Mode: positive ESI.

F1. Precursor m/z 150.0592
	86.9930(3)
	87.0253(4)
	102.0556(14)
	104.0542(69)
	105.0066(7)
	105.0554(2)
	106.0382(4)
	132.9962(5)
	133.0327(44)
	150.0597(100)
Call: Mass differences fit NH3 to 133.0327, CH2O2 to 104.0542, CH4S to 102.0556. Small ions: 102.0556 C4H8NO2+. Elutes at 0.4 min.

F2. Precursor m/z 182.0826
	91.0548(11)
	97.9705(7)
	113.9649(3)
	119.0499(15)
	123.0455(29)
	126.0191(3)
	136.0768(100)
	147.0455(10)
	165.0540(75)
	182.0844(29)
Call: Mass differences fit CH2O2 to 136.0768. Small ions: 91.0548 C7H7+. Elutes at 0.4 min.

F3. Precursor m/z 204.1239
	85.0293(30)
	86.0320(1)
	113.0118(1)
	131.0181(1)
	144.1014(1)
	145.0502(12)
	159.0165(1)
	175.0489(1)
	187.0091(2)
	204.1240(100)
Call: Mass differences fit C3H9N to 145.0502. Small ions: 145.0502 C6H9O4+. Elutes at 0.4 min.

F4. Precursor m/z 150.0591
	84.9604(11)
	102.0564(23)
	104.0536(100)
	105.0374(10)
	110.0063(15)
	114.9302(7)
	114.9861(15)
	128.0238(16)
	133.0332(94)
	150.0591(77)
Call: Mass differences fit NH3 to 133.0332, CH2O2 to 104.0536, CH4S to 102.0564. Elutes at 0.4 min.

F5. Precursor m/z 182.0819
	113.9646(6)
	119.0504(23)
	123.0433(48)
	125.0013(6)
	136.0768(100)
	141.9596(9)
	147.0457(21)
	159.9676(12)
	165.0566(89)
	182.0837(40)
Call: Mass differences fit NH3 to 165.0566, H2O + NH3 to 147.0457, CH2O2 to 136.0768. Elutes at 0.4 min.

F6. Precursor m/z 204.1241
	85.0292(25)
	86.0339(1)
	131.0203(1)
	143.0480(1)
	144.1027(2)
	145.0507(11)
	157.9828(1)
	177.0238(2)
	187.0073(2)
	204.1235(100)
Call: Mass differences fit C3H9N to 145.0507. Small ions: 144.1027 C7H14NO2+, 85.0292 C4H5O2+. Elutes at 0.4 min.

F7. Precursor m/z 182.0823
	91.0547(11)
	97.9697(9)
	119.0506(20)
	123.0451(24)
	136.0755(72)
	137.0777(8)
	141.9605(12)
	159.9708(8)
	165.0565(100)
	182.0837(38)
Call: Mass differences fit NH3 to 165.0565. Small ions: 91.0547 C7H7+. Elutes at 0.4 min.

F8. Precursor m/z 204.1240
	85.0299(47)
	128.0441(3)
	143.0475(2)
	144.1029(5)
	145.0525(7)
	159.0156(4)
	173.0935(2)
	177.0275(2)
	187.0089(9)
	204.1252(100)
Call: Mass differences fit C2H4O2 to 144.1029. Small ions: 144.1029 C7H14NO2+. Elutes at 0.5 min.

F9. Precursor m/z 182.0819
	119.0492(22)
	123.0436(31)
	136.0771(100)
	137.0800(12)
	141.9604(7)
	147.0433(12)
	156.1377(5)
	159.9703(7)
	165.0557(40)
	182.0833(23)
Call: Mass differences fit NH3 to 165.0557, CH2O2 to 136.0771. Small ions: 119.0492 C8H7O+. Elutes at 0.5 min.

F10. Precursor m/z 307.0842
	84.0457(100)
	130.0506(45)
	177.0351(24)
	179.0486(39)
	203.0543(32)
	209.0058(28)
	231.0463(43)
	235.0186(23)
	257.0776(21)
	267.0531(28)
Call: Not annotated. Elutes at 0.5 min.

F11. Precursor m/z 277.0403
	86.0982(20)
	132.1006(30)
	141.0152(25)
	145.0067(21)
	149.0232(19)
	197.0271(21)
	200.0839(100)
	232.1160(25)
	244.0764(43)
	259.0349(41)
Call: Unassigned. Elutes at 0.5 min.

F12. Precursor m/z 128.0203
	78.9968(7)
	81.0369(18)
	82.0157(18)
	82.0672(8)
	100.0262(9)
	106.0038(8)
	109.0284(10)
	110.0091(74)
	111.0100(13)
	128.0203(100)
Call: Mass differences fit H2O to 110.0091, CO to 100.0262, CH2O2 to 82.0157. Elutes at 0.6 min.

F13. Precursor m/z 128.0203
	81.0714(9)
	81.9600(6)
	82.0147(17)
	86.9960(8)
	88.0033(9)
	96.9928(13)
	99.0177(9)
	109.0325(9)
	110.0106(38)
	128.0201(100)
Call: Mass differences fit H2O to 110.0106, CH2O2 to 82.0147. Elutes at 0.6 min.

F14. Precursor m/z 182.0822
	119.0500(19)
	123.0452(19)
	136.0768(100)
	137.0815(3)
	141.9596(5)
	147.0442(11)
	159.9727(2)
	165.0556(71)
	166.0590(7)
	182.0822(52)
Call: Mass differences fit NH3 to 165.0556, CH2O2 to 136.0768. Elutes at 0.6 min.

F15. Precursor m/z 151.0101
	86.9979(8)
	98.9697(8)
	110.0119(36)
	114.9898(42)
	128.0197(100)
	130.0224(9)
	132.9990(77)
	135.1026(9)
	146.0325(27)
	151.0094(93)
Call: Mass differences fit H2O to 132.9990, 2 H2O to 114.9898. Elutes at 0.6 min.

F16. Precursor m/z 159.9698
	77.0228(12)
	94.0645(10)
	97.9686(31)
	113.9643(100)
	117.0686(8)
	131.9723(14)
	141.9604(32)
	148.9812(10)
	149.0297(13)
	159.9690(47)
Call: Best ion formula, uncertain: C4H2NO4S+. (p = 0.63). Elutes at 0.6 min.
Fragment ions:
- 159.9690 C4H2NO4S+ (precursor)
- 141.9604 C4NO3S+ loss of H2O
- 113.9643 C3NO2S+ loss of CH2O2

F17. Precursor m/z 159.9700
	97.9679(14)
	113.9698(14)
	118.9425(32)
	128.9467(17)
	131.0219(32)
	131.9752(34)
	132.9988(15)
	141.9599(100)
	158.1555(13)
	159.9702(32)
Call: Best ion formula, uncertain: C4H2NO4S+. This scan alone may not settle the call. Elutes at 0.7 min.

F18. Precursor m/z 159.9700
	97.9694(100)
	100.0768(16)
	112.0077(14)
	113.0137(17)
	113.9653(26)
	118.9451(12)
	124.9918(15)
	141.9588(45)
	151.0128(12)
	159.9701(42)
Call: Reads as inorganic or metal-containing ion. (p = 0.65). Elutes at 0.7 min.

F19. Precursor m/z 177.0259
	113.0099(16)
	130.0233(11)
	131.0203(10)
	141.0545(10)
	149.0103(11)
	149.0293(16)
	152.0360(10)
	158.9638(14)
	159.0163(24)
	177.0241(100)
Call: Mass differences fit H2O to 159.0163, CH2O2 to 131.0203, CH2O2 + H2O to 113.0099. Elutes at 0.7 min.

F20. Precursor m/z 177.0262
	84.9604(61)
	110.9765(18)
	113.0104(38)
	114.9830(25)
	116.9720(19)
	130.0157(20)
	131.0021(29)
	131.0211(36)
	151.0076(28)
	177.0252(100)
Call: Mass differences fit CH2O2 to 131.0211, CH2O2 + H2O to 113.0104. Elutes at 0.7 min.

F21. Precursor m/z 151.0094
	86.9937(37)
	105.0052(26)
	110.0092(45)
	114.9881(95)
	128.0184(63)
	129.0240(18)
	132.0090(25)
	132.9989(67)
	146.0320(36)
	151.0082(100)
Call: Mass differences fit H2O to 132.9989, 2 H2O to 114.9881, CH2O2 to 105.0052, CH2O2 + H2O to 86.9937. Elutes at 0.7 min.

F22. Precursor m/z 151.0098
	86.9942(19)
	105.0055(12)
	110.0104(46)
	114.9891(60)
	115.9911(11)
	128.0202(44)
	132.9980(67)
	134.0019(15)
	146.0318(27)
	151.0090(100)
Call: Mass differences fit 2 H2O to 114.9891, CH2O2 to 105.0055, CH2O2 + H2O to 86.9942. Elutes at 0.7 min.

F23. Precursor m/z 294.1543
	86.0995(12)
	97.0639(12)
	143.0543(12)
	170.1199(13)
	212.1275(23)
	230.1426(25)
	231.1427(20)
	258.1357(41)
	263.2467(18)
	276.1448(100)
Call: Best ion formula, uncertain: C12H24NO7+. Elutes at 0.8 min.

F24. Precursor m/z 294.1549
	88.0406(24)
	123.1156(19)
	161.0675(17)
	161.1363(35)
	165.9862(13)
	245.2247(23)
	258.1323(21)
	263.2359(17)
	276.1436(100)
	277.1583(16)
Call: Best ion formula, uncertain: C12H24NO7+. This scan alone may not settle the call. Elutes at 0.8 min.

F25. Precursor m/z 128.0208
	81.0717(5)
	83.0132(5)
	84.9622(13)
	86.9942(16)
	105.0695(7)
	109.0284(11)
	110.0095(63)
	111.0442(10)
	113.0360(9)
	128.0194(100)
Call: Small ions: 83.0132 C4H3O2+. Elutes at 0.8 min.

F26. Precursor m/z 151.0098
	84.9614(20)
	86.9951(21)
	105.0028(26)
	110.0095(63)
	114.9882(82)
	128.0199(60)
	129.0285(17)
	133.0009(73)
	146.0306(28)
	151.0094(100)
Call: Mass differences fit H2O to 133.0009, 2 H2O to 114.9882, CH2O2 + H2O to 86.9951. Elutes at 0.8 min.

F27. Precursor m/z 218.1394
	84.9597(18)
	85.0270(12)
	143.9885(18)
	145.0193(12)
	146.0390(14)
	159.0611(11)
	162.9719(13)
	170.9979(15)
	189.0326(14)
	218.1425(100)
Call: No confident match or formula. Elutes at 0.8 min.

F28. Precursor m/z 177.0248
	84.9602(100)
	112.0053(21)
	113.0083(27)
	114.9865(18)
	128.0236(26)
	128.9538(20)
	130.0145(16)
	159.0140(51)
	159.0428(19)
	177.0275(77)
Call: Mass differences fit H2O to 159.0140, CH2O2 + H2O to 113.0083. Elutes at 0.8 min.

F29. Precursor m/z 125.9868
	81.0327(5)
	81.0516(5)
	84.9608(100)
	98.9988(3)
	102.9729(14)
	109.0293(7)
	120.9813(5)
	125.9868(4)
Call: Probably not a sample metabolite as such: calcium adduct ion, CaC3H4NO2+. (p = 0.65). Elutes at 0.9 min.

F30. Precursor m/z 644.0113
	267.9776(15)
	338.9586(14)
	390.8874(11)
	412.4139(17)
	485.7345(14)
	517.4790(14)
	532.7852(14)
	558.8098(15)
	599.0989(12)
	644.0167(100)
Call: Reads as inorganic or metal-containing ion. (p = 0.65). Elutes at 0.9 min.

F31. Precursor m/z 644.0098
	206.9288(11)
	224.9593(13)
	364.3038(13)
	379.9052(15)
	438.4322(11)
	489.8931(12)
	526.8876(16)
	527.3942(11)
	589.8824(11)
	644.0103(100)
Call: Reads as inorganic or metal-containing ion. (p = 0.65). Elutes at 0.9 min.

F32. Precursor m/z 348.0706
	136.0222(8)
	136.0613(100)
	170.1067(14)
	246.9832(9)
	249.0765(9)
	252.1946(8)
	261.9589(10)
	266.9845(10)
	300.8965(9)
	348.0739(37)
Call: Ion C10H15N5O7P+, likely [M+H]+ of C10H14N5O7P; structure open. (p = 0.73). Elutes at 0.9 min.
Fragment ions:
- 348.0739 C10H15N5O7P+ (precursor)
- 249.0765 C7H14N4O4P+ loss of C3HNO3
- 136.0613 C4H10NO4+
Chance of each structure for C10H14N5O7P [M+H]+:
- adenosine 5'-monophosphate, Nc1ncnc2c1ncn2C1OC(COP(=O)(O)O)C(O)C1O (23%)
- 2'-Adenylic acid, Nc1ncnc2c1ncn2C1OC(CO)C(O)C1OP(=O)(O)O (3%)
- not listed (74%)

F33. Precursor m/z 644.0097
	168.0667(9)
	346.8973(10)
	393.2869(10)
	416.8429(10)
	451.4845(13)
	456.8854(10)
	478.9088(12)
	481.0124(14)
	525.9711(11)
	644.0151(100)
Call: Reads as inorganic or metal-containing ion. (p = 0.65). Elutes at 0.9 min.

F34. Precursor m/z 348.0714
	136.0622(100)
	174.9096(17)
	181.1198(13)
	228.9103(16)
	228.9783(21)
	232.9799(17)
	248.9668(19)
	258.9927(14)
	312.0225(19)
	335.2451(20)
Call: Best ion formula, uncertain: C10H15N5O7P+. This scan alone may not settle the call. Elutes at 0.9 min.

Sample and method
Organism or sample type: Mus musculus
Instrument: maXis 4G
Preparation in this study: Plasma extracted with 100% methanol, lyophilized, resuspended in 50:50 methanol:water; undiluted and 10x dilution injected; LC-MS/MS on maXis 4G qTOF.
Extract: methanol
Dose: undiluted
Material: portal vein blood plasma
Setting: germ-free
Study: GF vs SPF murine portal peripheral blood
